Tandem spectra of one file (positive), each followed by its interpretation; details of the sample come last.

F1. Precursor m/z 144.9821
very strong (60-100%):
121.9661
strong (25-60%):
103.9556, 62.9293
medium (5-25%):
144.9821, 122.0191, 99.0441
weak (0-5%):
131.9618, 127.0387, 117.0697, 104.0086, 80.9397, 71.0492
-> Likely inorganic or metal-containing ion. A better scan would help confirm this. (p = 0.78). RT = 148 s

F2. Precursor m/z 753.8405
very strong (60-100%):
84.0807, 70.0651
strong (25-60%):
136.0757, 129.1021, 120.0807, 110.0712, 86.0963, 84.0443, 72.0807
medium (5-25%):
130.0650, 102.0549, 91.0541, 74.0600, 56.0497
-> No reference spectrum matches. No formula scored well. Fragments with one fitting formula: 136.0757 C8H10NO+, 130.0650 C9H8N+, 129.1021 C6H13N2O+, 120.0807 C8H10N+, 110.0712 C5H8N3+, 102.0549 C4H8NO2+, 91.0541 C7H7+, 86.0963 C5H12N+, 84.0807 C5H10N+, 84.0443 C4H6NO+, 74.0600 C3H8NO+, 72.0807 C4H10N+, 70.0651 C4H8N+, 56.0497 C3H6N+. Often a marker: 136.0757 (tyrosine immonium), 120.0807 (phenylalanine immonium), 110.0712 (histidine immonium); isomers are possible. RT = 151 s

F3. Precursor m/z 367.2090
very strong (60-100%):
367.2089 [C18H32NaO6+ precursor]
medium (5-25%):
349.2382, 275.2007 [C18H27O2+ loss of H5NaO4], 137.0459, 119.0855 [C9H11+], 107.0855 [C8H11+], 105.0699 [C8H9+], 95.0856 [C7H11+], 93.0699 [C7H9+], 91.0542 [C7H7+], 81.0699 [C6H9+], 79.0543 [C6H7+], 67.0544 [C5H7+], 55.0546 [C4H7+]
-> C18H32NaO6+; most likely C18H32O6 as [M+Na]+. No structure assigned. A better scan would help confirm this. (p = 0.78). RT = 147 s

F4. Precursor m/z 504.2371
very strong (60-100%):
308.0912 [C10H18N3O6S+], 179.0485, 76.0216 [C2H6NS+], 69.0700 [C5H9+]
strong (25-60%):
162.0219 [C5H8NO3S+], 84.0444 [C4H6NO+]
medium (5-25%):
233.0588, 184.0734 [C9H12O4+•], 144.0112 [C5H6NO2S+], 130.0499 [C5H8NO3+], 116.0164 [C4H6NOS+], 111.1169 [C8H15+], 86.0964 [C5H12N+], 58.9953 [C2H3S+]
-> C22H38N3O8S+; most likely C22H37N3O8S as [M+H]+. No structure assigned. (p = 0.75). RT = 147 s

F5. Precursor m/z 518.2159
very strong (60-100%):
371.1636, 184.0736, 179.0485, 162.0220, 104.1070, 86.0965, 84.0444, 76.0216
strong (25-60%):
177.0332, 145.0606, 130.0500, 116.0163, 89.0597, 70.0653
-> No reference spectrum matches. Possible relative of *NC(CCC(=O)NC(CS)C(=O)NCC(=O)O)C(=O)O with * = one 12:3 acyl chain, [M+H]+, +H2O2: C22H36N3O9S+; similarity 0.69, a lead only. Ranked ion formulas (unconfirmed): C22H36N3O9S+ (96% of fragment height). If right, neutral C22H35N3O9S, [M+H]+. If C22H36N3O9S+: peaks explained: 371.1636 C17H27N2O5S+, 162.0220 C5H8NO3S+, 145.0606 C5H9N2O3+, 130.0500 C5H8NO3+, 116.0163 C4H6NOS+, 104.1070 C5H14NO+, 89.0597 C4H9O2+, 86.0965 C5H12N+, 84.0444 C4H6NO+, 76.0216 C2H6NS+, 70.0653 C4H8N+. RT = 145 s

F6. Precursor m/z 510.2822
very strong (60-100%):
351.2528 [C21H35O4+]
strong (25-60%):
474.2614 [C23H41NO7P+ loss of 2 H2O], 431.2192 [C21H36O7P+ loss of C2H9NO2], 277.2163 [C18H29O2+], 98.9842 [H4O4P+], 93.0699 [C7H9+], 81.0699 [C6H9+], 79.0543 [C6H7+], 67.0544 [C5H7+]
medium (5-25%):
492.2705 [C23H43NO8P+ loss of H2O], 392.1833 [C17H31NO7P+], 229.1433 [C12H21O4+], 109.1012 [C8H13+], 71.0856 [C5H11+]
-> Tentative composition C23H45NO9P+. This ion alone may not settle the call. (p = 0.50). RT = 155 s

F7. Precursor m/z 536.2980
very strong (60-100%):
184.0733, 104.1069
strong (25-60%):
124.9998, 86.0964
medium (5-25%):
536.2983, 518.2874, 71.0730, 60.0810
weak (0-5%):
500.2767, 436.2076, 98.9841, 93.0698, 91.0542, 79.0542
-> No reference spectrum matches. Ranked ion formulas (unconfirmed): C25H47NO9P+ (98% of fragment height); C27H47KNO7+ (98% of fragment height); C30H43NNaO6+ (98% of fragment height). If right, neutral C25H46NO9P, [M+H]+. If C25H47NO9P+: peaks explained: 518.2874 C25H45NO8P+, 500.2767 C25H43NO7P+, 184.0733 C5H15NO4P+, 124.9998 C2H6O4P+, 104.1069 C5H14NO+, 98.9841 H4O4P+, 86.0964 C5H12N+, 60.0810 C3H10N+. Neutral losses: H2O to 518.2874. RT = 154 s

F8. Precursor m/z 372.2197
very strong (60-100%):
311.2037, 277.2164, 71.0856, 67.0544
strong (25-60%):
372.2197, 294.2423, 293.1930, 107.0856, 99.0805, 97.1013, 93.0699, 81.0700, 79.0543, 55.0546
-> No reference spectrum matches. Ranked ion formulas (unconfirmed): C19H34NO4S+ (100% of fragment height). If right, neutral C19H33NO4S, [M+H]+. If C19H34NO4S+: fragments: 311.2037 C18H31O2S+, 294.2423 C18H32NO2+, 293.1930 C18H29OS+, 277.2164 C18H29O2+, 107.0856 C8H11+, 99.0805 C6H11O+, 97.1013 C7H13+, 93.0699 C7H9+, 81.0700 C6H9+, 79.0543 C6H7+, 71.0856 C5H11+, 67.0544 C5H7+, 55.0546 C4H7+. RT = 152 s

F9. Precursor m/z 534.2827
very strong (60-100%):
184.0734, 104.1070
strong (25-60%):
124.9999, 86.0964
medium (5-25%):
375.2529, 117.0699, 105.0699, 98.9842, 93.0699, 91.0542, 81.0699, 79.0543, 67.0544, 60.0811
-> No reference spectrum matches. Ranked ion formulas (unconfirmed): C25H45NO9P+ (97% of fragment height). If right, neutral C25H44NO9P, [M+H]+. If C25H45NO9P+: assigned ions: 375.2529 C23H35O4+, 184.0734 C5H15NO4P+, 124.9999 C2H6O4P+, 117.0699 C9H9+, 105.0699 C8H9+, 104.1070 C5H14NO+, 98.9842 H4O4P+, 93.0699 C7H9+, 91.0542 C7H7+, 86.0964 C5H12N+, 81.0699 C6H9+, 79.0543 C6H7+, 67.0544 C5H7+, 60.0811 C3H10N+. RT = 157 s

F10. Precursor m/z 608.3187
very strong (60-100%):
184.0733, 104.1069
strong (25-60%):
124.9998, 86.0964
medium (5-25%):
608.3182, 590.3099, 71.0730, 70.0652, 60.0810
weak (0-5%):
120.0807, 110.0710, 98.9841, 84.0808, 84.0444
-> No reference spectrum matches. Ranked ion formulas (unconfirmed): C28H51NO11P+ (95% of fragment height); C33H47NNaO8+ (95% of fragment height). If right, neutral C28H50NO11P, [M+H]+. If C28H51NO11P+: fragments: 590.3099 C28H49NO10P+, 184.0733 C5H15NO4P+, 124.9998 C2H6O4P+, 104.1069 C5H14NO+, 98.9841 H4O4P+, 86.0964 C5H12N+, 84.0808 C5H10N+, 70.0652 C4H8N+, 60.0810 C3H10N+. RT = 146 s

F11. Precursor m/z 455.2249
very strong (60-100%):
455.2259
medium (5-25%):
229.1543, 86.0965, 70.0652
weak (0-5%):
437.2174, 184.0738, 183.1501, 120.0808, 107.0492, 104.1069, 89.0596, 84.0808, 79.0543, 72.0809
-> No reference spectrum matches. No formula scored well. Fragments with one fitting formula: 120.0808 C8H10N+, 107.0492 C7H7O+, 104.1069 C5H14NO+, 89.0596 C4H9O2+, 86.0965 C5H12N+, 84.0808 C5H10N+, 79.0543 C6H7+, 72.0809 C4H10N+, 70.0652 C4H8N+. Often a marker: 84.0808 (lysine or pipecolate immonium), 70.0652 (proline immonium); isomers are possible. RT = 144 s

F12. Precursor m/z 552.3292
very strong (60-100%):
184.0732 [C5H15NO4P+]
strong (25-60%):
124.9997 [C2H6O4P+], 104.1069 [C5H14NO+], 86.0963 [C5H12N+]
medium (5-25%):
552.3300 [C26H51NO9P+ precursor], 534.3188 [C26H49NO8P+ loss of H2O], 60.0810 [C3H10N+]
weak (0-5%):
98.9841, 71.0730
-> Tentatively the lipid LPC 18:2;O2 (C26H50NO9P, [M+H]+). (p = 0.91). RT = 154 s

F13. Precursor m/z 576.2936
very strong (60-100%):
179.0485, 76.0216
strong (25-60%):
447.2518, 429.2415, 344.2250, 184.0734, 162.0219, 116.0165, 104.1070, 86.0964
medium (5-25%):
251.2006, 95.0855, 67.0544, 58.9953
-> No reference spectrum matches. Ranked ion formulas (unconfirmed): C26H46N3O9S+ (96% of fragment height). Neutral losses: C5H7NO3 to 447.2518. Fragments with one fitting formula: 104.1070 C5H14NO+, 95.0855 C7H11+, 86.0964 C5H12N+, 67.0544 C5H7+. Often a marker: 104.1070 (choline); isomers are possible. RT = 153 s

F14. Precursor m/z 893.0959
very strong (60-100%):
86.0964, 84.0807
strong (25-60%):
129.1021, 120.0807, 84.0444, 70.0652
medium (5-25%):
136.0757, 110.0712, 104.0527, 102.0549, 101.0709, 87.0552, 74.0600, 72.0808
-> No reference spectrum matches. No formula scored well. Fragments with one fitting formula: 136.0757 C8H10NO+, 129.1021 C6H13N2O+, 120.0807 C8H10N+, 110.0712 C5H8N3+, 102.0549 C4H8NO2+, 101.0709 C4H9N2O+, 87.0552 C3H7N2O+, 86.0964 C5H12N+, 84.0807 C5H10N+, 84.0444 C4H6NO+, 74.0600 C3H8NO+, 72.0808 C4H10N+, 70.0652 C4H8N+. Often a marker: 120.0807 (phenylalanine immonium), 110.0712 (histidine immonium), 86.0964 (leucine or isoleucine immonium); isomers are possible. RT = 144 s

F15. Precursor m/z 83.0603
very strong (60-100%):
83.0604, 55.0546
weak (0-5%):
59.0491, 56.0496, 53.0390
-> C4H7N2+; most likely C4H6N2 as [M+H]+. No structure assigned. RT = 152 s

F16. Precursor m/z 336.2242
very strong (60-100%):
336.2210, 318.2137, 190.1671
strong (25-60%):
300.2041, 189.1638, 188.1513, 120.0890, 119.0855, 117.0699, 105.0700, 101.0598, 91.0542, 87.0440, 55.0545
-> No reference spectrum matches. No formula scored well. Neutral losses: H2O to 318.2137, 2 H2O to 300.2041, C6H10O4 to 190.1671. Fragments with one fitting formula: 119.0855 C9H11+, 117.0699 C9H9+, 105.0700 C8H9+, 101.0598 C5H9O2+, 91.0542 C7H7+, 87.0440 C4H7O2+, 55.0545 C4H7+. Often a marker: 91.0542 (benzyl or tropylium); isomers are possible. RT = 152 s

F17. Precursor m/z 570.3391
very strong (60-100%):
184.0733 [C5H15NO4P+], 104.1069 [C5H14NO+]
strong (25-60%):
124.9998 [C2H6O4P+], 86.0964 [C5H12N+]
medium (5-25%):
570.3405 [C26H53NO10P+ precursor], 552.3302 [C26H51NO9P+ loss of H2O], 534.3190 [C26H49NO8P+ loss of 2 H2O], 452.2405 [C20H39NO8P+], 412.2092 [C17H35NO8P+], 71.0730, 60.0810 [C3H10N+]
weak (0-5%):
516.3090, 98.9841, 67.0543
-> Tentatively the lipid LPC 18:1;O3 (C26H52NO10P, [M+H]+). A better scan would help confirm this. (p = 0.89). RT = 147 s

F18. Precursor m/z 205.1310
very strong (60-100%):
205.1317 [C10H18N2NaO+ precursor]
strong (25-60%):
178.1201 [C9H17NNaO+ loss of HCN]
medium (5-25%):
188.0715, 164.0163, 146.0601, 145.1011, 131.0856 [C10H11+ loss of H7N2NaO], 117.0699 [C9H9+ loss of CH9N2NaO], 105.0699 [C8H9+], 91.0542 [C7H7+]
weak (0-5%):
159.1171, 107.0493 [C7H7O+ loss of C3H11N2Na], 93.0700 [C7H9+], 81.0699 [C6H9+]
-> Tentative composition C10H18N2NaO+. A better scan would help confirm this. (p = 0.75). RT = 150 s

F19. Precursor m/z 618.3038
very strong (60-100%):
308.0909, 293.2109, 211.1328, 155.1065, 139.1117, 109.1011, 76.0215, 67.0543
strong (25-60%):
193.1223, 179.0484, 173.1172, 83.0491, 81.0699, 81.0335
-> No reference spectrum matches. No formula scored well. Fragments with one fitting formula: 173.1172 C9H17O3+, 155.1065 C9H15O2+, 139.1117 C9H15O+, 109.1011 C8H13+, 83.0491 C5H7O+, 81.0699 C6H9+, 81.0335 C5H5O+, 67.0543 C5H7+. RT = 152 s

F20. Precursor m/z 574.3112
very strong (60-100%):
104.1070 [C5H14NO+]
strong (25-60%):
515.2383 [C23H41NaO9P+ loss of C3H9N], 86.0964 [C5H12N+]
medium (5-25%):
574.3118 [C26H50NNaO9P+ precursor], 391.2455 [C21H36NaO5+], 184.0734, 146.9818 [C2H5NaO4P+], 124.9998, 71.0730, 60.0810 [C3H10N+]
weak (0-5%):
91.0542, 81.0699, 79.0543, 67.0544 [C5H7+]
-> Tentatively the lipid LPC 18:2;O2 (C26H50NO9P, [M+Na]+). (p = 0.79). RT = 155 s

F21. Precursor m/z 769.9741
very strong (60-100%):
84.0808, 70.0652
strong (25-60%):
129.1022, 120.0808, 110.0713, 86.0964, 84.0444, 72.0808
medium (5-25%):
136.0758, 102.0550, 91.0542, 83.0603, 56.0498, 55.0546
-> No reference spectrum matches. No formula scored well. Fragments with one fitting formula: 136.0758 C8H10NO+, 129.1022 C6H13N2O+, 120.0808 C8H10N+, 110.0713 C5H8N3+, 102.0550 C4H8NO2+, 91.0542 C7H7+, 86.0964 C5H12N+, 84.0808 C5H10N+, 84.0444 C4H6NO+, 83.0603 C4H7N2+, 72.0808 C4H10N+, 70.0652 C4H8N+, 56.0498 C3H6N+, 55.0546 C4H7+. Often a marker: 136.0758 (tyrosine immonium), 120.0808 (phenylalanine immonium), 110.0713 (histidine immonium); isomers are possible. RT = 148 s

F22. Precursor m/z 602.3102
very strong (60-100%):
179.0484, 76.0215 [C2H6NS+]
strong (25-60%):
455.2570 [C23H39N2O5S+], 370.2407 [C20H36NO3S+], 277.2161 [C18H29O2+], 162.0218 [C5H8NO3S+], 116.0164 [C4H6NOS+]
medium (5-25%):
473.2677 [C23H41N2O6S+], 308.0908, 233.0589, 93.0698 [C7H9+], 81.0698 [C6H9+], 58.9952 [C2H3S+], 57.0702 [C4H9+]
-> C28H48N3O9S+; most likely C28H47N3O9S as [M+H]+. No structure assigned. (p = 0.81). RT = 155 s

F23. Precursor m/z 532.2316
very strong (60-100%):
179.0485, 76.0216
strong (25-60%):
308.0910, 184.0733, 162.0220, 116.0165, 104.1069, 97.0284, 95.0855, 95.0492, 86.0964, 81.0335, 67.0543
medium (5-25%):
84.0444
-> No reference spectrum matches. Ranked ion formulas (unconfirmed): C23H38N3O9S+ (100% of fragment height). Fragments with one fitting formula: 104.1069 C5H14NO+, 97.0284 C5H5O2+, 95.0855 C7H11+, 95.0492 C6H7O+, 86.0964 C5H12N+, 84.0444 C4H6NO+, 81.0335 C5H5O+, 67.0543 C5H7+. Often a marker: 104.1069 (choline), 84.0444 (glutamate or glutamine fragment); isomers are possible. RT = 146 s

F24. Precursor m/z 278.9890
very strong (60-100%):
278.9893 [C11H7N2O3S2+ precursor]
strong (25-60%):
189.0117 [C9H5N2OS+ loss of C2H2O2S]
medium (5-25%):
232.9839, 193.9730, 181.9729 [C7H4NOS2+ loss of C4H3NO2], 149.0233 [C8H5O3+]
weak (0-5%):
260.9763, 219.0569, 201.0462, 176.0038, 162.0003, 95.0854, 81.0697, 67.0543
-> Likely Dehydroluciferin, O=C(O)c1csc(-c2nc3ccc(O)cc3s2)n1 (C11H6N2O3S2, [M+H]+). Class: Benzothiazoles. (p = 0.73). RT = 149 s.
Chance of each structure for C11H6N2O3S2 [M+H]+: Dehydroluciferin, O=C(O)c1csc(-c2nc3ccc(O)cc3s2)n1 (73%); not listed (27%)

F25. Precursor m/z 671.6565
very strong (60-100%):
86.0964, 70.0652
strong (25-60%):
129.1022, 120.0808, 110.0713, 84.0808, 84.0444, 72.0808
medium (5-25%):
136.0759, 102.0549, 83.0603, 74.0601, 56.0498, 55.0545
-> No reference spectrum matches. No formula scored well. Fragments with one fitting formula: 136.0759 C8H10NO+, 129.1022 C6H13N2O+, 120.0808 C8H10N+, 110.0713 C5H8N3+, 102.0549 C4H8NO2+, 86.0964 C5H12N+, 84.0808 C5H10N+, 84.0444 C4H6NO+, 83.0603 C4H7N2+, 74.0601 C3H8NO+, 72.0808 C4H10N+, 70.0652 C4H8N+, 56.0498 C3H6N+, 55.0545 C4H7+. Often a marker: 120.0808 (phenylalanine immonium), 110.0713 (histidine immonium), 84.0808 (lysine or pipecolate immonium); isomers are possible. RT = 147 s

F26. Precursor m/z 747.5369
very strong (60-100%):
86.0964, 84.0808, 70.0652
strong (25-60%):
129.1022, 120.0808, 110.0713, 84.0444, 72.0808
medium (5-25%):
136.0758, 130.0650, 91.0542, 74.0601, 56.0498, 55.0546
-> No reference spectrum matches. No formula scored well. Fragments with one fitting formula: 136.0758 C8H10NO+, 130.0650 C9H8N+, 129.1022 C6H13N2O+, 120.0808 C8H10N+, 110.0713 C5H8N3+, 91.0542 C7H7+, 86.0964 C5H12N+, 84.0808 C5H10N+, 84.0444 C4H6NO+, 74.0601 C3H8NO+, 72.0808 C4H10N+, 70.0652 C4H8N+, 56.0498 C3H6N+, 55.0546 C4H7+. Often a marker: 136.0758 (tyrosine immonium), 120.0808 (phenylalanine immonium), 110.0713 (histidine immonium); isomers are possible. RT = 148 s

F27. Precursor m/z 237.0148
very strong (60-100%):
237.0148 [C10H9N2OS2+ precursor], 177.0116 [C8H5N2OS+ loss of C2H4S], 152.0163 [C7H6NOS+ loss of C3H3NS]
strong (25-60%):
193.9728, 86.0058 [C3H4NS+], 61.0109 [C2H5S+]
medium (5-25%):
191.0273 [C9H7N2OS+ loss of CH2S], 164.0162 [C8H6NOS+ loss of C2H3NS]
weak (0-5%):
91.0541, 81.0698, 81.0334, 79.0543, 67.0544, 58.9952
-> Tentatively 2-(4,5-dihydro-1,3-thiazol-2-yl)-1,3-benzothiazol-6-ol, Oc1ccc2nc(C3=NCCS3)sc2c1 (C10H8N2OS2, [M+H]+). (p = 0.51). RT = 154 s.
Chance of each structure for C10H8N2OS2 [M+H]+: 2-(4,5-dihydro-1,3-thiazol-2-yl)-1,3-benzothiazol-6-ol, Oc1ccc2nc(C3=NCCS3)sc2c1 (51%); 2-(4,5-dihydro-1,3-thiazol-2-yl)-1,2-benzothiazol-3-one, O=c1c2ccccc2sn1C1=NCCS1 (4%); 2-(4,5-dihydro-1,3-thiazol-2-yl)-1,3-benzothiazol-4-ol, Oc1cccc2sc(C3=NCCS3)nc12 (4%); not listed (41%)

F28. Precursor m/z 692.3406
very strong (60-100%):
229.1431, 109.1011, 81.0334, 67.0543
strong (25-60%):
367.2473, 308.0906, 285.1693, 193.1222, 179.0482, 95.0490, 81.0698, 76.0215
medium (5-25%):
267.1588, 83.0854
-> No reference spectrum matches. No formula scored well. Fragments with one fitting formula: 109.1011 C8H13+, 95.0490 C6H7O+, 83.0854 C6H11+, 81.0698 C6H9+, 81.0334 C5H5O+, 67.0543 C5H7+. RT = 150 s

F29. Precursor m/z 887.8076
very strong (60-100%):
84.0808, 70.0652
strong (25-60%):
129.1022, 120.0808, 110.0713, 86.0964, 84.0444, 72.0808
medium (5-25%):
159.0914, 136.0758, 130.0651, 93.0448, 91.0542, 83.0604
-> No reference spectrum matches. No formula scored well. Fragments with one fitting formula: 159.0914 C10H11N2+, 136.0758 C8H10NO+, 130.0651 C9H8N+, 129.1022 C6H13N2O+, 120.0808 C8H10N+, 110.0713 C5H8N3+, 93.0448 C5H5N2+, 91.0542 C7H7+, 86.0964 C5H12N+, 84.0808 C5H10N+, 84.0444 C4H6NO+, 83.0604 C4H7N2+, 72.0808 C4H10N+, 70.0652 C4H8N+. Often a marker: 136.0758 (tyrosine immonium), 120.0808 (phenylalanine immonium), 110.0713 (histidine immonium); isomers are possible. RT = 147 s

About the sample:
Source: Mus musculus
Mass spectrometer: Q Exactive
Preparation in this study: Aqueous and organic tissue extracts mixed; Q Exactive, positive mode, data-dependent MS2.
Method: Q Exactive, positive mode, ddMS2
Material: oesophagus tissue
Extract: aqueous and organic extracts mixed
Study: Mice GIMap Oesophagus Positive
Accession: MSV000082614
